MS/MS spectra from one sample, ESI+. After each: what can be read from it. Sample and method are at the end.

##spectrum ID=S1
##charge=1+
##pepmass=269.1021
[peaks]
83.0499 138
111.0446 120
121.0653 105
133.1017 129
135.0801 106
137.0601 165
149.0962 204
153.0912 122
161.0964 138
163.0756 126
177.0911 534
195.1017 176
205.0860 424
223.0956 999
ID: Likely formula C13H16O6 ([M+H]+, ion C13H17O6+). RT 179 s.
Fragment ions: 205.0860 C12H13O3+ (CH2O2 + H2O lost) | 195.1017 C11H15O3+ (C2H2O3 lost) | 177.0911 C11H13O2+ (C2H4O4 lost) | 163.0756 C10H11O2+ (C3H6O4 lost) | 161.0964 C11H13O+ (C2H4O5 lost) | 153.0912 C9H13O2+ (C4H4O4 lost) | 149.0962 C10H13O+ (C3H4O5 lost) | 137.0601 C8H9O2+ (C5H8O4 lost) | 135.0801 C9H11O+ (C4H6O5 lost) | 133.1017 C10H13+ (C3H4O6 lost) | 121.0653 C8H9O+ (C5H8O5 lost) | 111.0446 C6H7O2+ (C7H10O4 lost) | 83.0499 C5H7O+ (C8H10O5 lost)

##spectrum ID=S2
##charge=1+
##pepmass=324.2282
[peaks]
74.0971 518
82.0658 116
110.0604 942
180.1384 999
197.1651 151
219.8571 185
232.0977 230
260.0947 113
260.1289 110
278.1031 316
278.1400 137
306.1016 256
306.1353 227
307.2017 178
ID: Tentative composition C17H30N3O3+. RT 180 s.
Fragment ions: 197.1651 C11H21N2O+ (C6H9NO2 lost) | 180.1384 C11H18NO+ (C6H12N2O2 lost) | 110.0604 C6H8NO+ | 82.0658 C5H8N+ | 74.0971 C4H12N+

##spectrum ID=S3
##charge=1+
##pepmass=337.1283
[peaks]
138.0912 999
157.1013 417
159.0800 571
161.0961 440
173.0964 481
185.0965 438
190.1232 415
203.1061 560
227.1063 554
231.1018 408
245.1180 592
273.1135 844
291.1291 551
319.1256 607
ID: Likely formula C17H20O7 ([M+H]+, ion C17H21O7+). RT 181 s.
Fragment ions: 273.1135 C16H17O4+ (CH2O2 + H2O lost) | 245.1180 C15H17O3+ (C2H4O4 lost) | 231.1018 C14H15O3+ (C3H6O4 lost) | 185.0965 C13H13O+ (C4H8O6 lost) | 173.0964 C12H13O+ (C5H8O6 lost) | 161.0961 C11H13O+ (C6H8O6 lost) | 159.0800 C11H11O+ (C6H10O6 lost) | 157.1013 C12H13+ (C5H8O7 lost)

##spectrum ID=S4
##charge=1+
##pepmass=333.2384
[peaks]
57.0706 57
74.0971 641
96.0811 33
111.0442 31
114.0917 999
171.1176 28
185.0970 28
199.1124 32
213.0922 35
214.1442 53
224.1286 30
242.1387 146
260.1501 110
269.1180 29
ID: Likely formula C16H29NO5 ([M+NH4]+, ion C16H33N2O5+). This scan alone may not settle the call. RT 181 s.
Fragment ions: 260.1501 C12H22NO5+ (C4H11N lost) | 214.1442 C11H20NO3+ (C5H13NO2 lost) | 114.0917 C6H12NO+ | 74.0971 C4H12N+ | 57.0706 C4H9+

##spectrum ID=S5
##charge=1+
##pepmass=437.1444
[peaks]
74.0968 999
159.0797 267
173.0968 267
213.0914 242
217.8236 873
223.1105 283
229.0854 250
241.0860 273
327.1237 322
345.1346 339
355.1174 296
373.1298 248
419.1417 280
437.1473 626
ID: Tentative composition C21H25O10+. This scan alone may not settle the call. RT 182 s.

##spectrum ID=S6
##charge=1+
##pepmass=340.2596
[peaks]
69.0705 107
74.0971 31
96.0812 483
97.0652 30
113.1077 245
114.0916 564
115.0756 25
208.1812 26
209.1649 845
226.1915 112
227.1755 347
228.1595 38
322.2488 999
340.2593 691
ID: Ion formula C18H34N3O3+; adduct and structure open. Likely class: Lactams. RT 183 s.
Fragment ions: 340.2593 C18H34N3O3+ (precursor) | 227.1755 C12H23N2O2+ (C6H11NO lost) | 226.1915 C12H24N3O+ (C6H10O2 lost) | 209.1649 C12H21N2O+ (C6H13NO2 lost) | 114.0916 C6H12NO+ | 113.1077 C6H13N2+ | 96.0812 C6H10N+ | 69.0705 C5H9+

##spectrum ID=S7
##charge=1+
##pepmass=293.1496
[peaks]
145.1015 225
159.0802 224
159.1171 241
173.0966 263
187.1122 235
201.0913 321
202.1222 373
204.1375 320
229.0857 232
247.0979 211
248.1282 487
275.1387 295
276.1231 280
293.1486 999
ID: Losses from the precursor: NH3 to 276.1231, CH3NO to 248.1282. Fragments with one fitting formula: 159.1171 C12H15+, 145.1015 C11H13+. RT 183 s.

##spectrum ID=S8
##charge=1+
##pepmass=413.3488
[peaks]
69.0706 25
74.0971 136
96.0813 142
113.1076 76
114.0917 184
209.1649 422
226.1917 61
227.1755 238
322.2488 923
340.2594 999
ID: Fragments with one fitting formula: 114.0917 C6H12NO+, 113.1076 C6H13N2+, 96.0813 C6H10N+, 74.0971 C4H12N+. RT 183 s.

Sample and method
Source given for the study: environmental samples
Mass spectrometer: Q Exactive HF
Preparation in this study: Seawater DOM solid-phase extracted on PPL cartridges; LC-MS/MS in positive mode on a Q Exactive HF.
Run details: extract: PPL solid-phase extraction; material: seawater dissolved organic matter; setting: incubation experiment E2; method: LC-MS/MS positive mode, Q Exactive HF
Dataset: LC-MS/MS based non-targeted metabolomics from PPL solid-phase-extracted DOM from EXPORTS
Tags: DOM, LC-MS/MS
